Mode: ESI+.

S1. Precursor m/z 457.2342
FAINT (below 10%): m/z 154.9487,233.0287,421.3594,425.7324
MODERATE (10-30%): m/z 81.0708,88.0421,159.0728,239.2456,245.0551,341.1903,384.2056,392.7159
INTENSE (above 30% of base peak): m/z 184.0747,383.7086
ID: No annotation. RT = 471 s

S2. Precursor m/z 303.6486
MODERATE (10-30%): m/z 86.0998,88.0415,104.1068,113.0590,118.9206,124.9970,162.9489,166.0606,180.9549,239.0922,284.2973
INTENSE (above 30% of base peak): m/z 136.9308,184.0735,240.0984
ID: Unassigned. RT = 488 s

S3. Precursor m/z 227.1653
FAINT (below 10%): m/z 98.9733,121.1005 [C9H13+ (loss of C4H10O3)],127.0729,145.1061,158.0165,159.9956,179.9591,182.1235,185.9901
MODERATE (10-30%): m/z 111.0438 [C6H7O2+ (loss of C7H16O)],135.1196,163.1104 [C11H15O+ (loss of C2H8O2)],227.1649 [C13H23O3+ (precursor)]
INTENSE (above 30% of base peak): m/z 181.1226 [C11H17O2+ (loss of C2H6O)]
ID: C13H23O3+; most likely C13H22O3 as [M+H]+. No structure assigned. This scan alone may not settle the call. RT = 490 s

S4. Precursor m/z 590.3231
FAINT (below 10%): m/z 86.0970 [C5H12N+],146.9818 [C2H5NaO4P+],184.0734,367.1974,407.2556,503.1857,521.1959,588.8143
MODERATE (10-30%): m/z 532.2538,587.3152,587.8218
INTENSE (above 30% of base peak): m/z 104.1071 [C5H14NO+],531.2498 [C27H41NaO7P+ (loss of C3H9N)],590.3228 [C30H50NNaO7P+ (precursor)]
ID: Likely the lipid LPC 22:6 (C30H50NO7P, [M+Na]+). RT = 495 s

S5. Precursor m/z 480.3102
FAINT (below 10%): m/z 86.0970 [C5H12N+],124.9989 [C2H6O4P+],143.0168,309.3042,341.3041 [C21H41O3+ (loss of C2H6NO4P)],397.1887,463.3002
MODERATE (10-30%): m/z 308.2928 [C20H38NO+ (loss of C3H9O6P)],340.2968
INTENSE (above 30% of base peak): m/z 104.1076 [C5H14NO+],184.0748 [C12H10NO+],339.2901 [C21H39O3+ (loss of C2H8NO4P)],462.2995 [C23H45NO6P+ (loss of H2O)],480.3074 [C23H47NO7P+ (precursor)]
ID: Ion formula C23H47NO7P+; adduct and structure open. Class: Glycerophospholipids. RT = 519 s

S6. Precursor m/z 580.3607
FAINT (below 10%): m/z 86.0923,125.0014,179.0506,185.0785,195.0105,202.1220 [C13H16NO+],311.7379,329.2207,403.2830,436.7757,548.6534,569.3470
INTENSE (above 30% of base peak): m/z 184.0739,580.3602 [C28H55NO9P+ (precursor)]
ID: Best ion formula, uncertain: C28H55NO9P+. RT = 526 s

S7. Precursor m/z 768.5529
FAINT (below 10%): m/z 133.1078,135.1174 [C10H15+],228.1409,342.3129 [C24H40N+],623.5187,625.5065,764.5330
MODERATE (10-30%): m/z 624.5040,629.5377
INTENSE (above 30% of base peak): m/z 184.0719 [C5H15NO4P+],341.3031 [C21H41O3+],627.5380,628.5394,768.5562 [C43H79NO8P+ (precursor)]
ID: Ion formula C43H79NO8P+; adduct and structure open. Class: Glycerophospholipids. RT = 527 s

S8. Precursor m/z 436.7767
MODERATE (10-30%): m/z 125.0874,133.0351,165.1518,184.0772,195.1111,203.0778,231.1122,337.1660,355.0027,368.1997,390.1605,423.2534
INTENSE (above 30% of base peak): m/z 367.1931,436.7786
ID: Unknown. RT = 537 s

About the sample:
Species: Mus musculus
Instrument: maXis
Health: autism spectrum disorder model
Study: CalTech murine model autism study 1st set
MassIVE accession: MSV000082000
